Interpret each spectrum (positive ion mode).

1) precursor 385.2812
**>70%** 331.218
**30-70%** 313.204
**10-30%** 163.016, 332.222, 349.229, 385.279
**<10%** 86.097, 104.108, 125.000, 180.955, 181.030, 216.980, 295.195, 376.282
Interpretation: No confident match or formula. It comes off at 7.8 min.

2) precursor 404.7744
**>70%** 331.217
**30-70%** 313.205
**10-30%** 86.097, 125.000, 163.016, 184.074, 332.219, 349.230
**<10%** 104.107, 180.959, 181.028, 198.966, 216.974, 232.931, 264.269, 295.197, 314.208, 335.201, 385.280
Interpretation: Not annotated. It comes off at 7.8 min.

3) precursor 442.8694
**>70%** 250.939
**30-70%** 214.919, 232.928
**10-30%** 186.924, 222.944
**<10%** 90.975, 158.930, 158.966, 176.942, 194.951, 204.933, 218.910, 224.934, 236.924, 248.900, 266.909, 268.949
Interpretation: Reads as inorganic or metal-containing ion. It comes off at 12.2 min.

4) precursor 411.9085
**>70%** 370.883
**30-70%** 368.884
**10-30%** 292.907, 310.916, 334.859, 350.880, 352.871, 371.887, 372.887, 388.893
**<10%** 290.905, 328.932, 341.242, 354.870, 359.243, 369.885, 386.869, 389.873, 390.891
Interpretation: Reads as inorganic or metal-containing ion. It comes off at 2.7 min.

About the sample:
MS platform: impact
Sample: a blank or control run
Study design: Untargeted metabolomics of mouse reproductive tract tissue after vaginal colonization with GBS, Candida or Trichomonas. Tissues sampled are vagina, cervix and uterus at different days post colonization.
Method: C18 RP-UHPLC positive maXis Impact
MassIVE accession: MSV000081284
